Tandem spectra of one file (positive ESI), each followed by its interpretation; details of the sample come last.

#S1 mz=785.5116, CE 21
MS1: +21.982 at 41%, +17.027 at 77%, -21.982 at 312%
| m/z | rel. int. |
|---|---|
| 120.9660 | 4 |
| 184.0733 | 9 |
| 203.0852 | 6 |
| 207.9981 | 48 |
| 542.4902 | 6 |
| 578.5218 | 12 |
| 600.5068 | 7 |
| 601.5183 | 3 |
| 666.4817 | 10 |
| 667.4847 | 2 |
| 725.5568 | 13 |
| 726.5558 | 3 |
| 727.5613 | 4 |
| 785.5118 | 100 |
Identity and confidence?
Ion formula probably C44H75NaO8P+. Another ion of the same compound would help confirm this. Observed at 6.9 min.

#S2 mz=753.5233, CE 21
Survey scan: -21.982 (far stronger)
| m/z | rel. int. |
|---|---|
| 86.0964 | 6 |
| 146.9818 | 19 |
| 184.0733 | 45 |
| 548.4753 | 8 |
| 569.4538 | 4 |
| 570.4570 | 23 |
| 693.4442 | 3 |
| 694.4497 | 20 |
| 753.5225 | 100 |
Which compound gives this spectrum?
Ion formula probably C40H76NNaO8P+. What was isolated is the M+1 isotope of that ion. (p = 0.81). Observed at 6.7 min.

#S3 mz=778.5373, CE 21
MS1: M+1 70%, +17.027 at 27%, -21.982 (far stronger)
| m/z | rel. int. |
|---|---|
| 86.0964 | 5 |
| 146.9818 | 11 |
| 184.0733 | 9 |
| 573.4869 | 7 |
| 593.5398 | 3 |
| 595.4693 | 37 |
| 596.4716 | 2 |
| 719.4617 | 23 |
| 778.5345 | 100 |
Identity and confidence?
Ion formula probably C42H78NNaO8P+. Likely class: Glycerophospholipids. (p = 0.51). Observed at 7.0 min.
Peak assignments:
86.0964: C5H12N+
146.9818: C2H5NaO4P+
573.4869: C37H65O4+
719.4617: C39H69NaO8P+
778.5345: C42H78NNaO8P+ (precursor)

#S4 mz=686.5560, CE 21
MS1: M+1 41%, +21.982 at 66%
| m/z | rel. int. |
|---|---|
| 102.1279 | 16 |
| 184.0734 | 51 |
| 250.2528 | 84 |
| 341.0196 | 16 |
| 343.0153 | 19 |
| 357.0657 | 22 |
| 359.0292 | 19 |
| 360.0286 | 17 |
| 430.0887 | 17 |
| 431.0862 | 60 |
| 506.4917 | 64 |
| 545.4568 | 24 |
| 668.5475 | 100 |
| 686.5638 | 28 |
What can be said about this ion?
Neutral losses: C6H12O6 to 506.4917. Observed at 6.6 min.

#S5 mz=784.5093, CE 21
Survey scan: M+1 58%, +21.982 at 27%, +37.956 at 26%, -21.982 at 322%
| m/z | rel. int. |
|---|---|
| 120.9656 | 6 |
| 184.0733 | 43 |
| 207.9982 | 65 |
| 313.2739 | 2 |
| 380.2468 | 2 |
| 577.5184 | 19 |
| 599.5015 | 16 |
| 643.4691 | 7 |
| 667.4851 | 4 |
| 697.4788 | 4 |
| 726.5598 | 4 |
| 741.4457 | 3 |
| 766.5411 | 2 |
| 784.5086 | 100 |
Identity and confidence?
C40H76NNaO10P+; most likely C40H76NO10P as [M+Na]+. No structure assigned. Likely class: Glycerophospholipids. (p = 0.78). Observed at 6.7 min.
Peak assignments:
207.9982: C3H8NNaO6P+
577.5184: C37H69O4+
784.5086: C40H76NNaO10P+ (precursor)

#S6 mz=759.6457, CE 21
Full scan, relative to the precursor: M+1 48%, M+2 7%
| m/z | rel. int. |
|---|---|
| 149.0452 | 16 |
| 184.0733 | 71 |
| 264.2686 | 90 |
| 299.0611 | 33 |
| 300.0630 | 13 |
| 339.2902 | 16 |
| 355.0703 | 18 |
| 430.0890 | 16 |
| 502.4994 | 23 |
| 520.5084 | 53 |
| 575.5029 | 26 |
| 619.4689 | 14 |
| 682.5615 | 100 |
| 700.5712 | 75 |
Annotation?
Neutral losses: C3H9N to 700.5712. Observed at 6.8 min.

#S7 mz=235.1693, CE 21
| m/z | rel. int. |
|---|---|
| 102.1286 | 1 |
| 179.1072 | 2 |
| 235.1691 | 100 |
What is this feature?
Ion formula probably C15H23O2+. This scan alone may not settle the call. (p = 0.85). Observed at 7.0 min.
Peak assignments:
179.1072: C11H15O2+
235.1691: C15H23O2+ (precursor)

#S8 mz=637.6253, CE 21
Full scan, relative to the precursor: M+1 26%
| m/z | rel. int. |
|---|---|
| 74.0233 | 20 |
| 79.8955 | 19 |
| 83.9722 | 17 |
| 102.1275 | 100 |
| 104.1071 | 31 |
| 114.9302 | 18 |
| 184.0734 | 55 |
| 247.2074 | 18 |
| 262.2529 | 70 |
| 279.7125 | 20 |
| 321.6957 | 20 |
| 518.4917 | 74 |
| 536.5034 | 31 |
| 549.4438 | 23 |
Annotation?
Formula candidates: C40H81N2O3+ 0.28. Observed at 7.0 min.

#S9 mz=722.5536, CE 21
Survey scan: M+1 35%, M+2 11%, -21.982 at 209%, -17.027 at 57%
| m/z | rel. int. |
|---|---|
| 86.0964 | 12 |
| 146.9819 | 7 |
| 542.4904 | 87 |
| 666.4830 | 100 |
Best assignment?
Ion formula probably C40H77NNaO8+. Much of the strong signal is not assigned to this ion. Observed at 6.8 min.

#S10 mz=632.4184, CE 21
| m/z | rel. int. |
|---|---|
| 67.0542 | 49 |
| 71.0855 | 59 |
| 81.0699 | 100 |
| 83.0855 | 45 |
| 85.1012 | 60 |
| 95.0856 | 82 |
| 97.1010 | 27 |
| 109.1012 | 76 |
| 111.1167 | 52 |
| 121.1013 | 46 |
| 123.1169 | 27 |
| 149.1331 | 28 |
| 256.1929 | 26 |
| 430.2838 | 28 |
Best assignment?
No annotation. The spectrum may be mixed. Observed at 7.2 min.

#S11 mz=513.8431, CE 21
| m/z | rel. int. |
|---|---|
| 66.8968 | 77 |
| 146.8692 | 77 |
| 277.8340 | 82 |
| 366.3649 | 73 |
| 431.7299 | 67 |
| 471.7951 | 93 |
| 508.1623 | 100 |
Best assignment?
Reads as inorganic or metal-containing ion. (p = 0.65). Observed at 7.3 min.

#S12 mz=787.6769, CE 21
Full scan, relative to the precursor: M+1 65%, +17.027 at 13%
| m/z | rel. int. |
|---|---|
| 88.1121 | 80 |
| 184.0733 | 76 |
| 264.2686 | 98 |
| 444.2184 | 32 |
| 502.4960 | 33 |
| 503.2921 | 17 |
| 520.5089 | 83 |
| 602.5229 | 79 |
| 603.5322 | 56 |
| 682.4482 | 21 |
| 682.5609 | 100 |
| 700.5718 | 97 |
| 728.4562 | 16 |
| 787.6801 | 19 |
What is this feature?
No annotation. Observed at 6.8 min.

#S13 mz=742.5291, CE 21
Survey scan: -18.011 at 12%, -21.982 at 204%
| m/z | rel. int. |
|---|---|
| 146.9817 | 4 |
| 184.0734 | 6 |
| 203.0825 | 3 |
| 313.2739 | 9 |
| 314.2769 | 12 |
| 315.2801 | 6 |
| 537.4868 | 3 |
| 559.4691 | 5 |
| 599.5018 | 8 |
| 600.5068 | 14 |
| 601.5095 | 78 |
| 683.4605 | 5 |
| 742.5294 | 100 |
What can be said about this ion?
Ion formula probably C41H75NO8P+. What was isolated is the M+2 isotope of that ion. (p = 0.65). Observed at 7.1 min.

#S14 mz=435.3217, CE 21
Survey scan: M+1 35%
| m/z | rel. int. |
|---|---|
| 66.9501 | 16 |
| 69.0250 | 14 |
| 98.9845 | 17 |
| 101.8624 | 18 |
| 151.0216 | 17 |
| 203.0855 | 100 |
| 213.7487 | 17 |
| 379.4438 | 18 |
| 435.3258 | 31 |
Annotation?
Formula candidates: C25H43N2O4+ 0.10. Observed at 6.5 min.

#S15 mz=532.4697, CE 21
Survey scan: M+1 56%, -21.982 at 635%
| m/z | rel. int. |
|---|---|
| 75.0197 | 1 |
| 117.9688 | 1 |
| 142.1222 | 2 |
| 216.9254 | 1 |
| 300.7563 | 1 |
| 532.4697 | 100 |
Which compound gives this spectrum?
Tentatively the lipid Cer 32:1;O2 (C32H63NO3, [M+Na]+). Another ion of the same compound would help confirm this. (p = 0.61). Observed at 6.9 min.
Peak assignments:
142.1222: C8H16NO+
532.4697: C32H63NNaO3+ (precursor)

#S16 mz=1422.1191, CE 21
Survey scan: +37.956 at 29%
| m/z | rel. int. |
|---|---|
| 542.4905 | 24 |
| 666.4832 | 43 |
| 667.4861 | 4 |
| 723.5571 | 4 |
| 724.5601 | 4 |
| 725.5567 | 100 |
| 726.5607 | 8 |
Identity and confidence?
Ion formula C80H154N2NaO16+; adduct and structure open. Another ion of the same compound would help confirm this. Much of the strong signal is not assigned to this ion. Observed at 6.8 min.

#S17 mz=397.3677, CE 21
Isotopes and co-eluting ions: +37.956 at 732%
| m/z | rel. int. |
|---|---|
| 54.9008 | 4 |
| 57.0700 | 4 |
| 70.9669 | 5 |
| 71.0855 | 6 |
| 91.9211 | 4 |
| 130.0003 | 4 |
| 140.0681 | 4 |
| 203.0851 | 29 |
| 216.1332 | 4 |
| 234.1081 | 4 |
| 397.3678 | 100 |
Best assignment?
Ion formula probably C25H49O3+. Observed at 6.5 min.

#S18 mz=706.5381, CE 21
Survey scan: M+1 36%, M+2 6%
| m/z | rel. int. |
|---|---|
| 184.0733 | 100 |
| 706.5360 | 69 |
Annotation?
Likely the lipid PC 30:0 (C38H76NO8P, [M+H]+). (p = 0.74). Observed at 7.2 min.
Peak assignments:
184.0733: C5H15NO4P+
706.5360: C38H77NO8P+ (precursor)

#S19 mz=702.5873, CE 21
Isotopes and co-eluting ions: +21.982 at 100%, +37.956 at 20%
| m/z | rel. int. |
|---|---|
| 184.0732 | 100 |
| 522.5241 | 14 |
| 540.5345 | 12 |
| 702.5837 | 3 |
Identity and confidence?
Neutral losses: C6H10O5 to 540.5345, C6H12O6 to 522.5241. Observed at 7.0 min.

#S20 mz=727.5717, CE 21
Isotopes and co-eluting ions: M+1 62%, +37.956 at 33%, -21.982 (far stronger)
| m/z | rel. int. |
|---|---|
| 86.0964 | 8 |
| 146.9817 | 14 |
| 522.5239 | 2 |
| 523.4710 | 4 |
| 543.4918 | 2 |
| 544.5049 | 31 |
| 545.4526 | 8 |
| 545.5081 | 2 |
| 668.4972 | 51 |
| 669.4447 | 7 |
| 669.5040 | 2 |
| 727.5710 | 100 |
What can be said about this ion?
C39H81N2NaO6P+; most likely C39H81N2O6P as [M+Na]+. No structure assigned. (p = 0.88). Observed at 7.0 min.
Peak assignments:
86.0964: C5H12N+
146.9817: C2H5NaO4P+
544.5049: C34H67NNaO2+
668.4972: C36H72NNaO6P+
727.5710: C39H81N2NaO6P+ (precursor)

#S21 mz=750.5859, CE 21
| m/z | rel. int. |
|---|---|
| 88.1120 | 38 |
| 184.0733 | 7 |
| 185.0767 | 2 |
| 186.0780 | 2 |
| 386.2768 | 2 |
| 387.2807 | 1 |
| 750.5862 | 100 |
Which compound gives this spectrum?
Likely the lipid HexCer 36:1;O2 (C42H81NO8, [M+Na]+). Another ion of the same compound would help confirm this. (p = 0.89) The spectrum may be mixed. Observed at 7.3 min.
Peak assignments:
88.1120: C5H14N+
750.5862: C42H81NNaO8+ (precursor)

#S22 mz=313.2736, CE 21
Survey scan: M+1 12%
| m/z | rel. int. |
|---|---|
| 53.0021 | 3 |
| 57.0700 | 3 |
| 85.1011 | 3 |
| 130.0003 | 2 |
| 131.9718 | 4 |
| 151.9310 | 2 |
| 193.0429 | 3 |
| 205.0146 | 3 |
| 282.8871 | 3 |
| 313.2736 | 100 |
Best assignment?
Ion formula C19H37O3+; adduct and structure open. This scan alone may not settle the call. Observed at 6.4 min.

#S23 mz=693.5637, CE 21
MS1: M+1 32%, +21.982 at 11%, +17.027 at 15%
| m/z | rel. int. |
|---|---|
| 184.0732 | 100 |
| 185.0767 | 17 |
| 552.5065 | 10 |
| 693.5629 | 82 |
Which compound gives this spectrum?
[M+H]+ of PC O-30:0, C38H78NO7P. What was isolated is the M+1 isotope of that ion. (p = 0.92). Observed at 7.3 min.

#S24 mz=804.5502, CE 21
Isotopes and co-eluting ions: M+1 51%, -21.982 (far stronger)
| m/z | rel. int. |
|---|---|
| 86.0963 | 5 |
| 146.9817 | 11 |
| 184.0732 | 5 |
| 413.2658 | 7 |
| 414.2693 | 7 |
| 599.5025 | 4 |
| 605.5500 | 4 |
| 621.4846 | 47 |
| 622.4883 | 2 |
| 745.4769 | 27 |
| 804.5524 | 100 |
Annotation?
C44H80NNaO8P+; most likely C44H80NO8P as [M+Na]+. No structure assigned. Likely class: Glycerophospholipids. (p = 0.71). Observed at 7.3 min.
Peak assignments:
86.0963: C5H12N+
146.9817: C2H5NaO4P+
605.5500: C39H73O4+
745.4769: C41H71NaO8P+
804.5524: C44H80NNaO8P+ (precursor)

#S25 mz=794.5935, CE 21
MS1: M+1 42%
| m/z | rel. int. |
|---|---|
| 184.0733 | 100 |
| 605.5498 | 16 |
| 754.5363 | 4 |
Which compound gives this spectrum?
Ion formula probably C42H85NO10P+. Likely class: Glycerophospholipids. (p = 0.85). Observed at 7.2 min.
Peak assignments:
184.0733: C5H15NO4P+
605.5498: C39H73O4+

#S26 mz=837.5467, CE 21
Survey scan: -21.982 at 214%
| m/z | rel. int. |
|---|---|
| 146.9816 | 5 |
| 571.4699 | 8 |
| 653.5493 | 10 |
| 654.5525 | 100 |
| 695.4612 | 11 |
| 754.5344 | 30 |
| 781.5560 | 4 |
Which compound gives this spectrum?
Ion formula C46H79NO10P+; adduct and structure open. What was isolated is the M+1 isotope of that ion. Observed at 7.1 min.

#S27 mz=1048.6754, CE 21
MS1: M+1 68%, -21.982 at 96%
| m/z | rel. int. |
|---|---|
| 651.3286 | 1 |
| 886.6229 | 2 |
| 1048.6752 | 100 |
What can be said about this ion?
Tentatively iGb3Cer d18:0/16:0, CCCCCCCCCCCCCCCC(=O)NC(COC1OC(CO)C(OC2OC(CO)C(O)C(OC3OC(CO)C(O)C(O)C3O)C2O)C(O)C1O)C(O)CCCCCCCCCCCCCCC or a related isomer (C52H99NO18, [M+Na]+). Another ion of the same compound would help confirm this. (p = 0.52). Observed at 6.5 min.
Peak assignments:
886.6229: C46H89NNaO13+
1048.6752: C52H99NNaO18+ (precursor)

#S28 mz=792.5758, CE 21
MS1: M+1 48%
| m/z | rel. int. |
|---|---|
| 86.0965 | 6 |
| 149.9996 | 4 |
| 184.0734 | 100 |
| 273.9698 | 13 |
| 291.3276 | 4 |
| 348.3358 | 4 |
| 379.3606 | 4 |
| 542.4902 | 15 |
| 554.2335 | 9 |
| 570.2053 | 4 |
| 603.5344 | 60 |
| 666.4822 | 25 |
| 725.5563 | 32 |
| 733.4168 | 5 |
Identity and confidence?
Ion formula probably C42H83NO10P+. Likely class: Glycerophospholipids. This scan alone may not settle the call. (p = 0.82). Observed at 6.8 min.
Peak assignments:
184.0734: C5H15NO4P+
603.5344: C39H71O4+

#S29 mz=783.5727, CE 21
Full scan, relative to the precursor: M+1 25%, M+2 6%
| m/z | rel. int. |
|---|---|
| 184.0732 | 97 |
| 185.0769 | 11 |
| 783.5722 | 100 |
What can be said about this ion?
Likely the lipid PC 36:4 (C44H80NO8P, [M+H]+). What was isolated is the M+1 isotope of that ion. (p = 0.86). Observed at 7.2 min.

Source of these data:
Organism or sample type: Homo sapiens; human cytomegalovirus
Mass spectrometer: Thermo Orbitrap Exploris 240
Study design: Human foreskin fibroblasts infected with HCMV were treated with the viral DNA synthesis inhibitor phosphonoacetic acid or water vehicle. The study tests whether late viral gene expression is required for the increase in phosphatidylcholine lipids seen in infection.
Time: 72 hours post infection
Strain: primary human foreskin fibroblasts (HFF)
Material: cultured primary fibroblast cells
Treatment: HCMV infection with vehicle (water)
Method: positive mode, reversed phase C18
Project: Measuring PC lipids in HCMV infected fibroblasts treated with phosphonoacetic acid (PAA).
